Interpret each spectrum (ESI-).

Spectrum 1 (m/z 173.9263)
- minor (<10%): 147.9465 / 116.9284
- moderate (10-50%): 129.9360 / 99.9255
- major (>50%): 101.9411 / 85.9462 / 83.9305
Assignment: Likely inorganic or metal-containing ion. Confidence 0.80. Retention 2.3 min. Collision energy 35.

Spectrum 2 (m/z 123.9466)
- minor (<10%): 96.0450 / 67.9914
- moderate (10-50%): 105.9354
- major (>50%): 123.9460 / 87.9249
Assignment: Likely inorganic or metal-containing ion. Confidence 0.80. Retention 3.0 min. Collision energy 35.

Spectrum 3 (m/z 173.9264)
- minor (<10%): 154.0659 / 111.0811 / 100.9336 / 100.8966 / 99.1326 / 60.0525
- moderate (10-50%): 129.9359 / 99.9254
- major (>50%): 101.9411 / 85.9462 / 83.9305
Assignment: Likely inorganic or metal-containing ion. Confidence 0.80. Retention 3.1 min. Collision energy 35.

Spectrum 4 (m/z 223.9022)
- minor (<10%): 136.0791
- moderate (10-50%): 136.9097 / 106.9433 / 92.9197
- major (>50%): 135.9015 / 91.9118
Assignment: Likely inorganic or metal-containing ion. Confidence 0.80. Retention 4.1 min. Collision energy 35.

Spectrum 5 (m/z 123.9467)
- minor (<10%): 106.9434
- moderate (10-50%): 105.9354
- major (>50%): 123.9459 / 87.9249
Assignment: Likely inorganic or metal-containing ion. Confidence 0.80. Retention 4.2 min. Collision energy 35.

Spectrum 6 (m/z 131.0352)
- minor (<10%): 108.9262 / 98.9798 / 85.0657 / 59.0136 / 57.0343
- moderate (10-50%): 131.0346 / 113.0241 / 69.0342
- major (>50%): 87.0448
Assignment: Tentatively Glutaric acid, O=C(O)CCCC(=O)O (C5H8O4, [M-H]-). Confidence 0.65. Retention 4.2 min. Collision energy 35.
Annotated peaks: 57.0343 C3H5O- (C2H2O3 lost); 59.0136 C2H3O2- (C3H4O2 lost); 69.0342 C4H5O- (CH2O3 lost); 87.0448 C4H7O2- (CO2 lost); 113.0241 C5H5O3- (H2O lost); 131.0346 C5H7O4- (precursor)
Candidates for C5H8O4 [M-H]-, with the chance of each: Glutaric acid, O=C(O)CCCC(=O)O 65%; Methylsuccinic acid, CC(CC(=O)O)C(=O)O 4%; 2-hydroxy-2-methyl-3-oxobutanoic acid, CC(=O)C(C)(O)C(=O)O 3%; none of these 28%

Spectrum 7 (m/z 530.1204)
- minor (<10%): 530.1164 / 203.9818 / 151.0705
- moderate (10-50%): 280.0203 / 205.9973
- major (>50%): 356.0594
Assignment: Ranked ion formulas (unconfirmed): C17H29N3O12PS- (score 0.33, explains 100%). Retention 4.5 min. Collision energy 35.

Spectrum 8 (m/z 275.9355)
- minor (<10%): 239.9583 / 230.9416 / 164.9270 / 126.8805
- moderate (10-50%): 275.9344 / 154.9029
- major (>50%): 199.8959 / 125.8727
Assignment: Likely inorganic or metal-containing ion. Confidence 0.80. Retention 4.5 min. Collision energy 35.

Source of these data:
Source: Homo sapiens
MS platform: Thermo Orbitrap Fusion Lumos Tribrid
Preparation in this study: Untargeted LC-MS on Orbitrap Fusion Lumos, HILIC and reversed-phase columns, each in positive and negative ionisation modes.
This injection: clinical group: leukemia; method: reversed-phase negative mode; material: pre-infusion CD19 CAR-T cells; outcome: Short term responders; sample source: CAR-T cells
Dataset: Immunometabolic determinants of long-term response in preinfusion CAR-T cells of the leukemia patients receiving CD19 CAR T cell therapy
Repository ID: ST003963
